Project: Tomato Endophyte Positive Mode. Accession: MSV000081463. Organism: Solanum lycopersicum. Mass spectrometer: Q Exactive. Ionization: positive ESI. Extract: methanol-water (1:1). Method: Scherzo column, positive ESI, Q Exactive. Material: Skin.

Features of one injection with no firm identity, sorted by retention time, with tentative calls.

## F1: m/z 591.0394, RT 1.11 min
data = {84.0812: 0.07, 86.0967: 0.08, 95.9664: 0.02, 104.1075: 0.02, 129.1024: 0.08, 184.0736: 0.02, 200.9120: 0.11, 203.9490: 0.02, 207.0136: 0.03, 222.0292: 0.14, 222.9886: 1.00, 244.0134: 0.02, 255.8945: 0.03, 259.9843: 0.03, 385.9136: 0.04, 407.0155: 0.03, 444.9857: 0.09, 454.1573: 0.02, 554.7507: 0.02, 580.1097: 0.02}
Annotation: Low-mass fragments fit 129.1024 C6H13N2O+, 86.0967 C5H12N+, 84.0812 C5H10N+.

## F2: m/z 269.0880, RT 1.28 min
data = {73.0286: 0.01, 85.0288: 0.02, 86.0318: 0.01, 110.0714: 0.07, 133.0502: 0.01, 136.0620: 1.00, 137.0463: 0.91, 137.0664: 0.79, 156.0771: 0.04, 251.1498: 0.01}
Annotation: Ion formula C10H13N4O5+; adduct and structure open.
Peaks:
- m/z 110.0714 C5H8N3+
- m/z 137.0463 C5H5N4O+
- m/z 156.0771 C6H10N3O2+

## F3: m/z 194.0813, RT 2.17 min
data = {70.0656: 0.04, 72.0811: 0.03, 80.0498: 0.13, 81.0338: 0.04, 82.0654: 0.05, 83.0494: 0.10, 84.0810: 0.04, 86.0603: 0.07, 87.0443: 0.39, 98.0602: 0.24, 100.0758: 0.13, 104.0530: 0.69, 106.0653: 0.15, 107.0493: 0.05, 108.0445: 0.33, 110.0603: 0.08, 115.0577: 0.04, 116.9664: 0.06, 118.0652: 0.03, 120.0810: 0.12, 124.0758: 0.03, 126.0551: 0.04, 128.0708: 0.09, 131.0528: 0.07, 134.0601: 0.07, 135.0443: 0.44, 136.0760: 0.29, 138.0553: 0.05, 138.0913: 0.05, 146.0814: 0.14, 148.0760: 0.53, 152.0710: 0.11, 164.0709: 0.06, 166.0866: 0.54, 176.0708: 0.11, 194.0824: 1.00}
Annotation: Ion formula C10H12NO3+; adduct and structure open.
Peaks:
- m/z 70.0656 C4H8N+
- m/z 80.0498 C5H6N+
- m/z 81.0338 C5H5O+
- m/z 82.0654 C5H8N+
- m/z 83.0494 C5H7O+
- m/z 86.0603 C4H8NO+
- m/z 87.0443 C4H7O2+
- m/z 98.0602 C5H8NO+ (C5H4O2 lost)
- m/z 106.0653 C7H8N+ (C3H4O3 lost)
- m/z 107.0493 C7H7O+ (C3H5NO2 lost)
- m/z 108.0445 C6H6NO+ (C4H6O2 lost)
- m/z 110.0603 C6H8NO+ (C4H4O2 lost)
- m/z 118.0652 C8H8N+ (C2H4O3 lost)
- m/z 120.0810 C8H10N+ (C2H2O3 lost)
- m/z 124.0758 C7H10NO+ (C3H2O2 lost)
- m/z 126.0551 C6H8NO2+ (C4H4O lost)
- m/z 128.0708 C6H10NO2+ (C4H2O lost)
- m/z 134.0601 C8H8NO+ (C2H4O2 lost)
- m/z 135.0443 C8H7O2+ (C2H5NO lost)
- m/z 136.0760 C8H10NO+ (C2H2O2 lost)
- m/z 138.0553 C7H8NO2+ (C3H4O lost)
- m/z 138.0913 C8H12NO+ (C2O2 lost)
- m/z 148.0760 C9H10NO+ (CH2O2 lost)
- m/z 152.0710 C8H10NO2+ (C2H2O lost)
- m/z 164.0709 C9H10NO2+ (CH2O lost)
- m/z 166.0866 C9H12NO2+ (CO lost)
- m/z 176.0708 C10H10NO2+ (H2O lost)
- m/z 194.0824 C10H12NO3+ precursor

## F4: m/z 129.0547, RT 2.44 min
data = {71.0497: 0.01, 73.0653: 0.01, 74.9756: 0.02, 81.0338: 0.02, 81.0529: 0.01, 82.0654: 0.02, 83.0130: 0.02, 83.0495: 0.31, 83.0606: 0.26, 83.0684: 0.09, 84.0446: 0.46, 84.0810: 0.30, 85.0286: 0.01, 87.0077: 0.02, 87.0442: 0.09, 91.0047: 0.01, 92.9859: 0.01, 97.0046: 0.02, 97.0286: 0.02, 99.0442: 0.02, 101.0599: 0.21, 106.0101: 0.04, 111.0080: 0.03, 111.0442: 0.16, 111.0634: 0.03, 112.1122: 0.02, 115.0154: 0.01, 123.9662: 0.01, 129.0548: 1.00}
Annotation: Mass differences fit H2O to 111.0442, CO to 101.0599, C2H2O to 87.0442, CH2O2 to 83.0495. Low-mass fragments fit 111.0442 C6H7O2+, 101.0599 C5H9O2+, 87.0442 C4H7O2+, 87.0077 C3H3O3+, 84.0446 C4H6NO+, 83.0606 C4H7N2+, 83.0495 C5H7O+.

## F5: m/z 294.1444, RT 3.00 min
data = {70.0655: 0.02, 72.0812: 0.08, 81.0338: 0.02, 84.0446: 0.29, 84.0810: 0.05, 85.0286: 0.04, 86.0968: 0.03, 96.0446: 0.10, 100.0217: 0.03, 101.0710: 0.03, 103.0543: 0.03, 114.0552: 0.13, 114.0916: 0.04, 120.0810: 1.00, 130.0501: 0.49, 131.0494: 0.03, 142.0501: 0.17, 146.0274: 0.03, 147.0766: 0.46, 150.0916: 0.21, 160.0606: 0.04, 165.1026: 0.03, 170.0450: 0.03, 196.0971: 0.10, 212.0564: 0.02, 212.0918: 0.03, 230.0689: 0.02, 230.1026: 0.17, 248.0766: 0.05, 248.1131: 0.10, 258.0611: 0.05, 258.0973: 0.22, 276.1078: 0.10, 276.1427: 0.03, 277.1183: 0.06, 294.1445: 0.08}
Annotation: Likely Phe-Gln, NC(=O)CCC(NC(=O)C(N)Cc1ccccc1)C(=O)O or a close isomer (C14H19N3O4, [M+H]+). Class: Carboxylic acids and derivatives.
Chance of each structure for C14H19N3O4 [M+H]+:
- Phe-Gln, NC(=O)CCC(NC(=O)C(N)Cc1ccccc1)C(=O)O (74%)
- something else (26%)
Peaks:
- m/z 72.0812 C4H10N+
- m/z 84.0446 C4H6NO+
- m/z 84.0810 C5H10N+
- m/z 85.0286 C4H5O2+
- m/z 96.0446 C5H6NO+
- m/z 114.0552 C5H8NO2+
- m/z 120.0810 C8H10N+
- m/z 130.0501 C5H8NO3+
- m/z 142.0501 C6H8NO3+
- m/z 147.0766 C5H11N2O3+
- m/z 150.0916 C9H12NO+
- m/z 196.0971 C10H14NO3+ (C4H6N2O lost)
- m/z 277.1183 C14H17N2O4+ (NH3 lost)
- m/z 294.1445 C14H20N3O4+ precursor

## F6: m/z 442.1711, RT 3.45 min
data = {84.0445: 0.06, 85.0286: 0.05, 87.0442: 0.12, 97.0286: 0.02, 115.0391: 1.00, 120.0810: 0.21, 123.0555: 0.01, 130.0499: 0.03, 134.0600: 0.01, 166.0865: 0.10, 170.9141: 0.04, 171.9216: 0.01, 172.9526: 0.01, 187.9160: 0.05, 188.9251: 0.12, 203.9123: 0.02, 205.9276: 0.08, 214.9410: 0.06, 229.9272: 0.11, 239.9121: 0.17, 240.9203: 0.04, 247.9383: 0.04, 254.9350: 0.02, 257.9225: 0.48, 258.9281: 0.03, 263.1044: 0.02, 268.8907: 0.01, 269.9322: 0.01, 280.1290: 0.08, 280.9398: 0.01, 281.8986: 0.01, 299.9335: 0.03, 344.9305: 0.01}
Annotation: C20H28NO10+; most likely C20H27NO10 as [M+H]+. No structure assigned. This scan alone may not settle the call.
Chance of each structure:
- O=C(CCCC(=O)OC1OC(CO)C(O)C(O)C1O)NC(Cc1ccccc1)C(=O)O as [M+H]+ (in silico) (8%)
- C=C(C(=O)OCC1OC(OC(=O)C=Cc2ccccc2)C(O)C(O)C1O)C(O)CO as [M+NH4]+ (5%)
- COC(=O)CCC(=O)NC(Cc1ccccc1)C(=O)OC1OC(CO)C(O)C(O)C1O as [M+H]+ (in silico) (3%)
- something else (84%)
Peaks:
- m/z 84.0445 C4H6NO+
- m/z 85.0286 C4H5O2+
- m/z 87.0442 C4H7O2+
- m/z 115.0391 C5H7O3+
- m/z 120.0810 C8H10N+
- m/z 166.0865 C9H12NO2+

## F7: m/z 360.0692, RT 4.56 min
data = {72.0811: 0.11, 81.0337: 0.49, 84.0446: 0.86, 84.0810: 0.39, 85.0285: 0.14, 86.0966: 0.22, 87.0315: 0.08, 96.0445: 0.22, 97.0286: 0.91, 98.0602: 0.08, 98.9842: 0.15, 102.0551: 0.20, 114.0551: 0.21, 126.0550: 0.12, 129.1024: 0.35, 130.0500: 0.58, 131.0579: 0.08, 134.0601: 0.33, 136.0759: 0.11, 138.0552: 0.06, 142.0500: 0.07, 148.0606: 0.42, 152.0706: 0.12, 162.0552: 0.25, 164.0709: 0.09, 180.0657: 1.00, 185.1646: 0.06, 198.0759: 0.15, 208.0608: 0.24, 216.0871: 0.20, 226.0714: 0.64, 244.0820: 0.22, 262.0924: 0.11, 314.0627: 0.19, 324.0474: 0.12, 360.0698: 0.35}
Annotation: C10H19NO11P+; most likely C10H18NO11P as [M+H]+. No structure assigned.
Chance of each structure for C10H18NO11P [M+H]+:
- O=C(O)CCC(NCC(=O)C(O)C(O)COP(=O)(O)O)C(=O)O (in silico) (11%)
- NC(CCC(=O)O)C(=O)C(=O)C(O)C(O)C(O)COP(=O)(O)O (3%)
- something else (86%)
Peaks:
- m/z 72.0811 C4H10N+
- m/z 81.0337 C5H5O+
- m/z 84.0446 C4H6NO+
- m/z 84.0810 C5H10N+
- m/z 85.0285 C4H5O2+
- m/z 86.0966 C5H12N+
- m/z 96.0445 C5H6NO+
- m/z 97.0286 C5H5O2+
- m/z 98.0602 C5H8NO+
- m/z 98.9842 H4O4P+
- m/z 102.0551 C4H8NO2+
- m/z 114.0551 C5H8NO2+
- m/z 126.0550 C6H8NO2+
- m/z 130.0500 C5H8NO3+
- m/z 134.0601 C8H8NO+
- m/z 136.0759 C8H10NO+
- m/z 138.0552 C7H8NO2+
- m/z 142.0500 C6H8NO3+
- m/z 148.0606 C5H10NO4+
- m/z 152.0706 C8H10NO2+
- m/z 162.0552 C9H8NO2+
- m/z 164.0709 C9H10NO2+
- m/z 180.0657 C9H10NO3+
- m/z 198.0759 C9H12NO4+
- m/z 216.0871 C9H14NO5+
- m/z 262.0924 C10H16NO7+ (H3PO4 lost)
- m/z 314.0627 C9H17NO9P+ (CH2O2 lost)
- m/z 324.0474 C10H15NO9P+ (2 H2O lost)
- m/z 360.0698 C10H19NO11P+ precursor

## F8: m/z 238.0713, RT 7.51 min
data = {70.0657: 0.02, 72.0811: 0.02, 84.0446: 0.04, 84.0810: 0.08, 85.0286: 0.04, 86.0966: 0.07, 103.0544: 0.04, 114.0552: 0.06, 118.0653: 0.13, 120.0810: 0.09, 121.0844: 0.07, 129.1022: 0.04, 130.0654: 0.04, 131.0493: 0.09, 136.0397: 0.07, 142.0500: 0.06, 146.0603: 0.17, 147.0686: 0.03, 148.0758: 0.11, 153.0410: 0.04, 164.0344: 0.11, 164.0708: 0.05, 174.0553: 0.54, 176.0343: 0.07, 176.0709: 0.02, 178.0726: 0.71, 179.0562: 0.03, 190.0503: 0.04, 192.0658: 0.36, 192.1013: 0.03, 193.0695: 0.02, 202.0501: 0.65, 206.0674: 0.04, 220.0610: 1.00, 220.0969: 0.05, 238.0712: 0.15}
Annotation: C11H12NO5+; most likely C11H11NO5 as [M+H]+. No structure assigned.
Peaks:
- m/z 85.0286 C4H5O2+
- m/z 103.0544 C8H7+
- m/z 114.0552 C5H8NO2+
- m/z 118.0653 C8H8N+
- m/z 120.0810 C8H10N+
- m/z 131.0493 C9H7O+
- m/z 136.0397 C7H6NO2+
- m/z 142.0500 C6H8NO3+ (C5H4O2 lost)
- m/z 146.0603 C9H8NO+ (C2H4O4 lost)
- m/z 148.0758 C9H10NO+ (C2H2O4 lost)
- m/z 164.0344 C8H6NO3+ (C3H6O2 lost)
- m/z 164.0708 C9H10NO2+ (C2H2O3 lost)
- m/z 174.0553 C10H8NO2+ (CH2O2 + H2O lost)
- m/z 176.0343 C9H6NO3+ (C2H6O2 lost)
- m/z 190.0503 C10H8NO3+ (CH4O2 lost)
- m/z 192.0658 C10H10NO3+ (CH2O2 lost)
- m/z 202.0501 C11H8NO3+ (2 H2O lost)
- m/z 220.0610 C11H10NO4+ (H2O lost)
- m/z 238.0712 C11H12NO5+ precursor

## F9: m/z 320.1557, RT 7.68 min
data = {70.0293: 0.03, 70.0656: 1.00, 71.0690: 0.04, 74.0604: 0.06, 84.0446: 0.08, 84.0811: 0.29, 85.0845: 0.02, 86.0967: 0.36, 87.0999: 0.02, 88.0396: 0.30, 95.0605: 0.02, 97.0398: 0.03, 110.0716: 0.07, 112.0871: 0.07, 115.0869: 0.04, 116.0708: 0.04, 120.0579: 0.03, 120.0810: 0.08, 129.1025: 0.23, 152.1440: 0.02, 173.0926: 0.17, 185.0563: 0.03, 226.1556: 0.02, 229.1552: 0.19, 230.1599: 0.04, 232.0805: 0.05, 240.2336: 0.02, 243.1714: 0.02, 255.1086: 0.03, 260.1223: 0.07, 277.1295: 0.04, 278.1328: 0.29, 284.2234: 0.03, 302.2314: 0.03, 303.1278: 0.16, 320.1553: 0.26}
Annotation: Low-mass fragments fit 173.0926 C7H13N2O3+, 129.1025 C6H13N2O+, 120.0810 C8H10N+, 112.0871 C5H10N3+, 110.0716 C5H8N3+, 88.0396 C3H6NO2+, 86.0967 C5H12N+, 84.0811 C5H10N+, 84.0446 C4H6NO+, 74.0604 C3H8NO+, 70.0656 C4H8N+.

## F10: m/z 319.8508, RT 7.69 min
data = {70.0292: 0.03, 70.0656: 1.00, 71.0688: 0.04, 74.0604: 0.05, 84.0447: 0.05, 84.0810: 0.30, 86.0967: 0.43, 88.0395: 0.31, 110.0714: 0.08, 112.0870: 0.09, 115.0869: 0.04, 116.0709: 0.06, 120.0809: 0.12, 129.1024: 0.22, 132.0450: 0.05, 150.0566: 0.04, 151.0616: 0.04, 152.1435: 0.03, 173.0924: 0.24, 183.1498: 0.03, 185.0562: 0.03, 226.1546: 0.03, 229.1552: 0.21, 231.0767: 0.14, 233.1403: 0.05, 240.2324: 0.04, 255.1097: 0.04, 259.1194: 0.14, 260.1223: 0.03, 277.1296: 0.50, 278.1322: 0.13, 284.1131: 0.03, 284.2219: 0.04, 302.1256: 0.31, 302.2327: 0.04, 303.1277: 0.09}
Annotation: Low-mass fragments fit 116.0709 C5H10NO2+, 112.0870 C5H10N3+, 110.0714 C5H8N3+, 88.0395 C3H6NO2+, 86.0967 C5H12N+, 84.0810 C5H10N+, 74.0604 C3H8NO+, 70.0656 C4H8N+.

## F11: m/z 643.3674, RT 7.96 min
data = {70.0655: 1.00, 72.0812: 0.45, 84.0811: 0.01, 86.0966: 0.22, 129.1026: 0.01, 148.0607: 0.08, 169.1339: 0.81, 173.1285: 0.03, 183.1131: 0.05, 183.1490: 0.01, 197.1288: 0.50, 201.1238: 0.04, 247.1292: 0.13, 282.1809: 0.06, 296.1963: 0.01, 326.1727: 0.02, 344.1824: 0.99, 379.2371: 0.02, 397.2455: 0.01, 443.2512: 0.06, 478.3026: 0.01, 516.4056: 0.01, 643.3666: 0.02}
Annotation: Ranked ion formulas (unconfirmed): C29H51N6O10+ 0.15. Low-mass fragments fit 169.1339 C9H17N2O+, 86.0966 C5H12N+, 72.0812 C4H10N+, 70.0655 C4H8N+.

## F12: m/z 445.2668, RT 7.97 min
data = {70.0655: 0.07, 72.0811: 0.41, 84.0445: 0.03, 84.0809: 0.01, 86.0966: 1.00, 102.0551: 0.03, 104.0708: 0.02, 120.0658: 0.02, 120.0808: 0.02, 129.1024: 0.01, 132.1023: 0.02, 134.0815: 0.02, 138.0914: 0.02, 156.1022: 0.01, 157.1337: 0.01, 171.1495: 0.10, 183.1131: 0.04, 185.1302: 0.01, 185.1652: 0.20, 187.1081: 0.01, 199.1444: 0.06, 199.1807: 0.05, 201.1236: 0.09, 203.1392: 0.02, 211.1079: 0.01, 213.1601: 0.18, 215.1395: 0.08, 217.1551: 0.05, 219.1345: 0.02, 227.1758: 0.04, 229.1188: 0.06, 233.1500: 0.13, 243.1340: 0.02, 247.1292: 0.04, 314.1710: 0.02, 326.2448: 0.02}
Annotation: C20H37N4O7+; most likely C20H36N4O7 as [M+H]+. No structure assigned.
Chance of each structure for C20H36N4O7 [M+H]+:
- CCC(C)C(NC(=O)C(C)NC(=O)C(CCC(=O)O)NC(=O)C(N)CC(C)C)C(=O)O (in silico) (10%)
- something else (90%)
Peaks:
- m/z 70.0655 C4H8N+
- m/z 72.0811 C4H10N+
- m/z 86.0966 C5H12N+
- m/z 171.1495 C9H19N2O+
- m/z 185.1652 C10H21N2O+
- m/z 199.1444 C10H19N2O2+
- m/z 199.1807 C11H23N2O+
- m/z 201.1236 C9H17N2O3+
- m/z 213.1601 C11H21N2O2+
- m/z 215.1395 C10H19N2O3+
- m/z 217.1551 C10H21N2O3+
- m/z 229.1188 C10H17N2O4+
- m/z 233.1500 C10H21N2O4+
- m/z 247.1292 C10H19N2O5+

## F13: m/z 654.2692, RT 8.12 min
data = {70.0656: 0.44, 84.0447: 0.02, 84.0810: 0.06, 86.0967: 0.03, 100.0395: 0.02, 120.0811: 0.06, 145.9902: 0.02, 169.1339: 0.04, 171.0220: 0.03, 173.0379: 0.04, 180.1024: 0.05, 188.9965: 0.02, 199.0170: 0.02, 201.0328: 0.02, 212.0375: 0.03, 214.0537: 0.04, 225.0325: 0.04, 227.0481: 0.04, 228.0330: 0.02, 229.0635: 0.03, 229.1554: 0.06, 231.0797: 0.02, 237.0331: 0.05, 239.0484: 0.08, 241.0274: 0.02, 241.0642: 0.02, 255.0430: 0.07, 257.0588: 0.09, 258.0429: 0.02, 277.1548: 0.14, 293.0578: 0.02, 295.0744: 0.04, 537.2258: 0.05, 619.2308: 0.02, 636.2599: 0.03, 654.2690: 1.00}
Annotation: Low-mass fragments fit 169.1339 C9H17N2O+, 120.0811 C8H10N+, 86.0967 C5H12N+, 84.0810 C5H10N+, 84.0447 C4H6NO+, 70.0656 C4H8N+.

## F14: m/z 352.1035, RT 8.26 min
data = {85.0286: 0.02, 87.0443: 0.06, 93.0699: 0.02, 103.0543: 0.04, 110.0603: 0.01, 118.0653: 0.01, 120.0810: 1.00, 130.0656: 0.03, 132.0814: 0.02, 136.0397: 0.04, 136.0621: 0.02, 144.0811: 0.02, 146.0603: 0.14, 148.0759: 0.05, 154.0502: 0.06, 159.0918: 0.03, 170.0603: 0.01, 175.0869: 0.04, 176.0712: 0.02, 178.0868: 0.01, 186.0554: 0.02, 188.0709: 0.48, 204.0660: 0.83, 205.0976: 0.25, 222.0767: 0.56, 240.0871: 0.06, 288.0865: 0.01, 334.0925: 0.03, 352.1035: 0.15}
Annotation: Low-mass fragments fit 154.0502 C7H8NO3+, 120.0810 C8H10N+, 87.0443 C4H7O2+.

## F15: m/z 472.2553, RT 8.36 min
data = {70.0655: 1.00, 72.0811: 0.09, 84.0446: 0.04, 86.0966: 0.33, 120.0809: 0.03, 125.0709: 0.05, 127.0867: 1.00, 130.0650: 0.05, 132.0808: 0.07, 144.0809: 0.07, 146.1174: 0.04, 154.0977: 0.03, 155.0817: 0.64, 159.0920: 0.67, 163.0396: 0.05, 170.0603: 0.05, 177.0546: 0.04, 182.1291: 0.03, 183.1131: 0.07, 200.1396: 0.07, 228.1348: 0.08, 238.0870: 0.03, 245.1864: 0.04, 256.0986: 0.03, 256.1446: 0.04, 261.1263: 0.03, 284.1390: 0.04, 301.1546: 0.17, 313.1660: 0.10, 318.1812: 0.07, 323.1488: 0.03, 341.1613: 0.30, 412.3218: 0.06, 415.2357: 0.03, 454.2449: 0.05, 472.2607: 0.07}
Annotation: [M+H]+ of C24H33N5O5; a weak lead is CC(C)CC(NC(=O)C(Cc1c[nH]c2ccccc12)NC(=O)C1CCCN1C(=O)CN)C(=O)O or something close to it. Class: Polypeptides.
Chance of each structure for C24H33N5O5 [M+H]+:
- CC(C)CC(NC(=O)C(Cc1c[nH]c2ccccc12)NC(=O)C1CCCN1C(=O)CN)C(=O)O (6%)
- CCC(C)C(NC(=O)C(Cc1c[nH]c2ccccc12)NC(=O)C1CCCN1C(=O)CN)C(=O)O (in silico) (4%)
- something else (90%)
Peaks:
- m/z 70.0655 C4H8N+
- m/z 72.0811 C4H10N+
- m/z 84.0446 C4H6NO+
- m/z 86.0966 C5H12N+
- m/z 125.0709 C6H9N2O+
- m/z 127.0867 C6H11N2O+
- m/z 130.0650 C9H8N+
- m/z 132.0808 C9H10N+
- m/z 144.0809 C10H10N+
- m/z 155.0817 C7H11N2O2+
- m/z 159.0920 C10H11N2+
- m/z 163.0396 C9H7O3+
- m/z 170.0603 C11H8NO+
- m/z 183.1131 C9H15N2O2+
- m/z 200.1396 C9H18N3O2+
- m/z 228.1348 C10H18N3O3+
- m/z 284.1390 C16H18N3O2+
- m/z 301.1546 C17H21N2O3+
- m/z 313.1660 C17H21N4O2+
- m/z 318.1812 C17H24N3O3+
- m/z 341.1613 C18H21N4O3+
- m/z 454.2449 C24H32N5O4+ (H2O lost)
- m/z 472.2607 C24H34N5O5+ precursor

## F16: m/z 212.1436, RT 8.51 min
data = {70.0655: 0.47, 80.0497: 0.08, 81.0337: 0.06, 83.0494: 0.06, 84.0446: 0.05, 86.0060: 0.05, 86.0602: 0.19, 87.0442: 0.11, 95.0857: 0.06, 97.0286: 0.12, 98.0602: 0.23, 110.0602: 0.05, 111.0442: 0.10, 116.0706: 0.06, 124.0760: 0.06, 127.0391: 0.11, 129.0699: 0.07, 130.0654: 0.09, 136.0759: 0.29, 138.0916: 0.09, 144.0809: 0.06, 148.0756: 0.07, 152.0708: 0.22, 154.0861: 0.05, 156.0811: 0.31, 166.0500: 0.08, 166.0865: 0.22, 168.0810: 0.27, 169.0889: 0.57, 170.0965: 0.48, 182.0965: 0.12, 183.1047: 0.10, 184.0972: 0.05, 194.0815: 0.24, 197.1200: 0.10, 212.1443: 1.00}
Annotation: C15H18N+; most likely C15H17N as [M+H]+. No structure assigned.
Peaks:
- m/z 70.0655 C4H8N+
- m/z 80.0497 C5H6N+
- m/z 95.0857 C7H11+
- m/z 129.0699 C10H9+ (C5H9N lost)
- m/z 130.0654 C9H8N+ (C6H10 lost)
- m/z 144.0809 C10H10N+ (C5H8 lost)
- m/z 156.0811 C11H10N+ (C4H8 lost)
- m/z 168.0810 C12H10N+ (C3H8 lost)
- m/z 169.0889 C12H11N+•
- m/z 170.0965 C12H12N+ (C3H6 lost)
- m/z 182.0965 C13H12N+ (C2H6 lost)
- m/z 183.1047 C13H13N+•
- m/z 197.1200 C14H15N+•
- m/z 212.1443 C15H18N+ precursor
